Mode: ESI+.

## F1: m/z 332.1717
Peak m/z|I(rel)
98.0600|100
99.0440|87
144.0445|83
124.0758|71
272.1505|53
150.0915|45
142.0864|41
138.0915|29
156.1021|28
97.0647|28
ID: Neutral losses: C2H4O2 to 272.1505. By mass alone: 156.1021 C8H14NO2+, 150.0915 C9H12NO+, 142.0864 C7H12NO2+, 138.0915 C8H12NO+, 124.0758 C7H10NO+, 99.0440 C5H7O2+, 98.0600 C5H8NO+, 97.0647 C6H9O+. tR 291 s.

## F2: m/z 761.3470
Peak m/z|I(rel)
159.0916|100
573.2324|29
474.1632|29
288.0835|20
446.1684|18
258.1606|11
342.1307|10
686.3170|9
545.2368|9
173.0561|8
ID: By mass alone: 173.0561 C6H9N2O4+, 159.0916 C10H11N2+. tR 291 s.

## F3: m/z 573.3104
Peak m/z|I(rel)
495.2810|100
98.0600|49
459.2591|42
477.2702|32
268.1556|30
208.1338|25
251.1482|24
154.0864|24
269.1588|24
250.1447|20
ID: By mass alone: 154.0864 C8H12NO2+, 98.0600 C5H8NO+. tR 292 s.

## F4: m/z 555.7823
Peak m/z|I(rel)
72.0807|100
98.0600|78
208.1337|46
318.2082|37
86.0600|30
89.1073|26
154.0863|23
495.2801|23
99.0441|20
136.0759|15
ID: By mass alone: 154.0863 C8H12NO2+, 136.0759 C8H10NO+, 99.0441 C5H7O2+, 98.0600 C5H8NO+, 89.1073 C4H13N2+, 86.0600 C4H8NO+, 72.0807 C4H10N+. tR 292 s.

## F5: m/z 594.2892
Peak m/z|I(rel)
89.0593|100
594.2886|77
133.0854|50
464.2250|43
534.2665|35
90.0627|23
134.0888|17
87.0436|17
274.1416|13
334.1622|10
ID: Ion C28H45NNaO11+, likely [M+Na]+ of C28H45NO11; structure open. tR 292 s.
Annotated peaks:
m/z 87.0436 C4H7O2+
m/z 89.0593 C4H9O2+
m/z 274.1416 C14H21NNaO3+
m/z 334.1622 C16H25NNaO5+
m/z 464.2250 C22H35NNaO8+ (loss of C6H10O3)
m/z 534.2665 C26H41NNaO9+ (loss of C2H4O2)
m/z 594.2886 C28H45NNaO11+ precursor

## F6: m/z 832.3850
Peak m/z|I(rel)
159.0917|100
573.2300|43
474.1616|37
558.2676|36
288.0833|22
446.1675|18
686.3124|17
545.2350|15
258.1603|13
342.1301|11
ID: Best ion formula, uncertain: C40H55N7NaO11+. This ion alone may not settle the call. tR 293 s.
Annotated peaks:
m/z 159.0917 C10H11N2+
m/z 258.1603 C15H20N3O+

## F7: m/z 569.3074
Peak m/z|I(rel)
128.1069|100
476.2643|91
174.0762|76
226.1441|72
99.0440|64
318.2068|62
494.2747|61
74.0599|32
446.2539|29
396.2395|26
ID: Ion C28H45N2O10+, likely [M+H]+ of C28H44N2O10; structure open. tR 294 s.
Annotated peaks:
m/z 74.0599 C3H8NO+
m/z 99.0440 C5H7O2+
m/z 128.1069 C7H14NO+
m/z 174.0762 C7H12NO4+
m/z 226.1441 C12H20NO3+
m/z 318.2068 C19H28NO3+
m/z 396.2395 C21H34NO6+ (loss of C7H11NO4)
m/z 446.2539 C25H36NO6+ (loss of C3H9NO4)
m/z 476.2643 C26H38NO7+ (loss of C2H7NO3)
m/z 494.2747 C26H40NO8+ (loss of C2H5NO2)

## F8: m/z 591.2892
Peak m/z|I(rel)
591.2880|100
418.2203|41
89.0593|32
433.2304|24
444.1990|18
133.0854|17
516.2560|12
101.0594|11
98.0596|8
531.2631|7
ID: Neutral losses: C2H5NO2 to 516.2560. By mass alone: 89.0593 C4H9O2+. tR 294 s.

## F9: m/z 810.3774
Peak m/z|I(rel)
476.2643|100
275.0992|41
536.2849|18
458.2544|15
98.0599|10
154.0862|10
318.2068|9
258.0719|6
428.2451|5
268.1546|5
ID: By mass alone: 154.0862 C8H12NO2+, 98.0599 C5H8NO+. tR 295 s.

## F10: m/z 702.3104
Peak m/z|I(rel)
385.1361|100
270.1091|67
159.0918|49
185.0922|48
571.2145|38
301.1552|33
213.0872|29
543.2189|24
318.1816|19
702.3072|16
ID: Best ion formula, uncertain: C32H44N7O11+. tR 296 s.
Annotated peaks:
m/z 159.0918 C10H11N2+
m/z 185.0922 C8H13N2O3+
m/z 213.0872 C9H13N2O4+
m/z 301.1552 C17H21N2O3+
m/z 318.1816 C17H24N3O3+
m/z 385.1361 C15H21N4O8+
m/z 543.2189 C25H31N6O8+ (loss of C7H13NO3)
m/z 571.2145 C26H31N6O9+ (loss of C6H13NO2)
m/z 702.3072 C32H44N7O11+ precursor
Possible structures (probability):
CC(C)CC(NC(=O)CNC(=O)C(CC(=O)O)NC(=O)C1CCCN1C(=O)C(N)CC(=O)O)C(=O)NC(Cc1c[nH]c2ccccc12)C(=O)O as [M+H]+ (in silico) 0.08
CC(O)C(NC(=O)C(CO)NC(=O)C(Cc1ccc(O)cc1)NC(=O)C(CCC(=O)O)NC(=O)C(N)Cc1c[nH]c2ccccc12)C(=O)O as [M+NH4]+ 0.06
none of these 0.86

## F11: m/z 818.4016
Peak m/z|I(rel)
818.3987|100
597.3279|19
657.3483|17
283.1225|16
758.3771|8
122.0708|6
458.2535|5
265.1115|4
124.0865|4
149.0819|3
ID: Neutral losses: C2H4O2 to 758.3771. By mass alone: 124.0865 C6H10N3+, 122.0708 C6H8N3+. tR 296 s.

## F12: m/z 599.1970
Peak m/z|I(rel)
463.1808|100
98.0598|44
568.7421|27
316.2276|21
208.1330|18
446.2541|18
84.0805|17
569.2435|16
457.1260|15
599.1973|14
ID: By mass alone: 84.0805 C5H10N+. tR 296 s.

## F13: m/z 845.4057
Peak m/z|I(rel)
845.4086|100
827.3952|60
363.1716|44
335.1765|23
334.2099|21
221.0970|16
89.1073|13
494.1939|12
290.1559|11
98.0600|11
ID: Neutral losses: H2O to 827.3952. By mass alone: 98.0600 C5H8NO+, 89.1073 C4H13N2+. tR 297 s.

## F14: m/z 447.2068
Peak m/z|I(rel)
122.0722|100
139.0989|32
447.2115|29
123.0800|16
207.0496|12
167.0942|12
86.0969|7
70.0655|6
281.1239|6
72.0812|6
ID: By mass alone: 86.0969 C5H12N+, 72.0812 C4H10N+, 70.0655 C4H8N+. tR 298 s.

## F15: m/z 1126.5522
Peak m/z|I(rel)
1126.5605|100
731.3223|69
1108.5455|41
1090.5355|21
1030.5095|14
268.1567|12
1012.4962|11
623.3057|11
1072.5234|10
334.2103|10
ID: No confident match or formula. tR 298 s.

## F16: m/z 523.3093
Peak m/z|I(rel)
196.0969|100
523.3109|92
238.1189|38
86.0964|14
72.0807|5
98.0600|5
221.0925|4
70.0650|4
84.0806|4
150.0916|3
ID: By mass alone: 86.0964 C5H12N+, 72.0807 C4H10N+. tR 299 s.

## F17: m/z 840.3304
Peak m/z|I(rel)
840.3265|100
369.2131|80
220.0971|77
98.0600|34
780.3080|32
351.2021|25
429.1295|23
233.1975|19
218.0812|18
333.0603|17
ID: Neutral losses: C2H4O2 to 780.3080. By mass alone: 98.0600 C5H8NO+. tR 299 s.

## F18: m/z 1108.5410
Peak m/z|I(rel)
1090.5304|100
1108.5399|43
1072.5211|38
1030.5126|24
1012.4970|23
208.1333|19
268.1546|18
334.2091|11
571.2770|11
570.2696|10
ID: Neutral losses: H2O to 1090.5304, 2 H2O to 1072.5211. tR 299 s.

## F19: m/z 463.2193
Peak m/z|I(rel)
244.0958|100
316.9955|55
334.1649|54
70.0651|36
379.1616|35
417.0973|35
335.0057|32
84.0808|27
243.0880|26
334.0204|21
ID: Best ion formula, uncertain: C22H31N4O7+. The call may need more than this one scan. tR 300 s.
Annotated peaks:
m/z 70.0651 C4H8N+
m/z 84.0808 C5H10N+
m/z 243.0880 C12H11N4O2+
m/z 244.0958 C12H12N4O2+•
m/z 334.1649 C18H24NO5+ (loss of C4H7N3O2)
m/z 379.1616 C17H23N4O6+ (loss of C5H8O)
Possible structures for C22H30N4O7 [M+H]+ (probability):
CCC(C)C1NC(=O)C(CC(=O)O)NC(=O)C(CO)NC(=O)C(Cc2ccccc2)NC1=O (in silico) 0.06
CCC(C)C1NC(=O)C(Cc2ccccc2)NC(=O)C(CO)NC(=O)C(CC(=O)O)NC1=O (in silico) 0.05
none of these 0.89

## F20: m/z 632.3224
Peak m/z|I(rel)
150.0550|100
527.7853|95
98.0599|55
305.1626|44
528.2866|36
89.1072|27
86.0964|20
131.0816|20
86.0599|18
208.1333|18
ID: By mass alone: 131.0816 C5H11N2O2+, 98.0599 C5H8NO+, 89.1072 C4H13N2+, 86.0964 C5H12N+, 86.0599 C4H8NO+. tR 301 s.

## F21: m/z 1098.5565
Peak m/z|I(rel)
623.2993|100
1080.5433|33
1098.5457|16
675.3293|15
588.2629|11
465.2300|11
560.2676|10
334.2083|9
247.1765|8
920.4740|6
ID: Best ion formula, uncertain: C50H81KN11O14+. This ion alone may not settle the call. tR 302 s.
Annotated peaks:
m/z 247.1765 C10H23N4O3+

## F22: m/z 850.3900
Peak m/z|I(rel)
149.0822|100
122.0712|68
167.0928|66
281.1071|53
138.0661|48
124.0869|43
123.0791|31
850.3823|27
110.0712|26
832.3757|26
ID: Neutral losses: H2O to 832.3757. By mass alone: 167.0928 C7H11N4O+, 149.0822 C7H9N4+, 138.0661 C6H8N3O+, 124.0869 C6H10N3+, 122.0712 C6H8N3+, 110.0712 C5H8N3+. tR 304 s.

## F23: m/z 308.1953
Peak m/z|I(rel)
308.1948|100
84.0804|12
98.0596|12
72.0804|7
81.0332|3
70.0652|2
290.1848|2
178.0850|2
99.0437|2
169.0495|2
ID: Neutral losses: H2O to 290.1848. By mass alone: 84.0804 C5H10N+, 72.0804 C4H10N+, 70.0652 C4H8N+. Ranked ion formulas (unconfirmed): C14H27N3NaO3+, score 0.10. tR 304 s.

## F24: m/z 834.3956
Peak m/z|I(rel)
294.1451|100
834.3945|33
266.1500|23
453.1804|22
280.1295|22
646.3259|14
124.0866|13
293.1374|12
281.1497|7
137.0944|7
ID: By mass alone: 124.0866 C6H10N3+. tR 305 s.

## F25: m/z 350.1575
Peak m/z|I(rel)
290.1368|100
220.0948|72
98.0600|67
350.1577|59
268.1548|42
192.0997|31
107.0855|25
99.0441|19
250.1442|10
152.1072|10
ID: Best ion formula, uncertain: C16H25NNaO6+. tR 306 s.
Annotated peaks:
m/z 98.0600 C5H8NO+
m/z 99.0441 C5H7O2+
m/z 107.0855 C8H11+
m/z 152.1072 C9H14NO+ (loss of C7H11NaO5)
m/z 192.0997 C9H15NNaO2+ (loss of C7H10O4)
m/z 220.0948 C10H15NNaO3+ (loss of C6H10O3)
m/z 250.1442 C14H20NO3+ (loss of C2H5NaO3)
m/z 268.1548 C14H22NO4+ (loss of C2H3NaO2)
m/z 290.1368 C14H21NNaO4+ (loss of C2H4O2)
m/z 350.1577 C16H25NNaO6+ precursor
Possible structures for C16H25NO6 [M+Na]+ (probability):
CC(=O)OC(C)C=CC(=O)NC1CC(C)C(CC(=O)O)OC1C (in silico) 0.08
CC(=O)OCC=C(C)C(=O)NC1OC(CC(=O)O)C(C)CC1C (in silico) 0.03
none of these 0.89

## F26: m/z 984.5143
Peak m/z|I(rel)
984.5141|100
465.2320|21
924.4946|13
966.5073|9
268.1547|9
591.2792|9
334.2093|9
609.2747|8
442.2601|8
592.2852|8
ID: Neutral losses: C2H4O2 to 924.4946. tR 306 s.

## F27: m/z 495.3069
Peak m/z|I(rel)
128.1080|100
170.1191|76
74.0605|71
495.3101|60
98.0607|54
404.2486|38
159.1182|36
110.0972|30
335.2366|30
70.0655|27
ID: By mass alone: 110.0972 C7H12N+, 98.0607 C5H8NO+, 74.0605 C3H8NO+, 70.0655 C4H8N+. tR 307 s.

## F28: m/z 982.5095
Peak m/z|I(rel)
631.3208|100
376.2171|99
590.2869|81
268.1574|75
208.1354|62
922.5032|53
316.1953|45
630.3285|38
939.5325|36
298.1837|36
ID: Unassigned. tR 307 s.

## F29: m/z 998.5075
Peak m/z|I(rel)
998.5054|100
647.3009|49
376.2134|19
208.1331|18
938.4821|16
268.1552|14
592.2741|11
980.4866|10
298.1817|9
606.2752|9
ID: Neutral losses: C2H4O2 to 938.4821. tR 309 s.

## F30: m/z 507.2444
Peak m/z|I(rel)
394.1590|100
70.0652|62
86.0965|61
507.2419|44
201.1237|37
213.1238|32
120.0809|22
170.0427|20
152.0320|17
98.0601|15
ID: Ion C22H36N4NaO8+, likely [M+Na]+ of C22H36N4O8; structure open. This ion alone may not settle the call. tR 310 s.
Annotated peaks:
m/z 70.0652 C4H8N+
m/z 86.0965 C5H12N+
m/z 98.0601 C5H8NO+
m/z 120.0809 C8H10N+
m/z 152.0320 C5H7NNaO3+
m/z 170.0427 C5H9NNaO4+
m/z 201.1237 C9H17N2O3+
m/z 213.1238 C10H17N2O3+
m/z 394.1590 C16H25N3NaO7+ (loss of C6H11NO)
m/z 507.2419 C22H36N4NaO8+ precursor

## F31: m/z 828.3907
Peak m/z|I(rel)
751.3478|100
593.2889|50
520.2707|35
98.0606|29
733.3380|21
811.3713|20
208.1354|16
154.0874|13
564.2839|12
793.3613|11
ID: By mass alone: 98.0606 C5H8NO+. tR 312 s.

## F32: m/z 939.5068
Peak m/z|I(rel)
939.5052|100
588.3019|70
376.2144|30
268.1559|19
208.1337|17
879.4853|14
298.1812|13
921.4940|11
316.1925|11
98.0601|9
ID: Neutral losses: H2O to 921.4940, C2H4O2 to 879.4853. By mass alone: 98.0601 C5H8NO+. tR 312 s.

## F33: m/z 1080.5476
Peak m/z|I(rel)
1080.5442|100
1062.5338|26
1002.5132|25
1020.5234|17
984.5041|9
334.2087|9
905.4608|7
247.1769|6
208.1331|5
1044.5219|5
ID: Neutral losses: H2O to 1062.5338, 2 H2O to 1044.5219, C2H4O2 to 1020.5234. tR 312 s.

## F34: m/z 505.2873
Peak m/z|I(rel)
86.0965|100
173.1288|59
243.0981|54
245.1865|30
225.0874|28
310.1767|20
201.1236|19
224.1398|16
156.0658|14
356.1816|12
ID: By mass alone: 173.1288 C8H17N2O2+, 156.0658 C7H10NO3+, 86.0965 C5H12N+. Ranked ion formulas (unconfirmed): C22H41N4O9+, score 0.22. tR 313 s.

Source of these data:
Sample origin: Burkholderia
Mass spectrometer: Orbitrap ID-X
Method: Orbitrap ID-X LC-MS/MS
Extract: XAD resin
Study: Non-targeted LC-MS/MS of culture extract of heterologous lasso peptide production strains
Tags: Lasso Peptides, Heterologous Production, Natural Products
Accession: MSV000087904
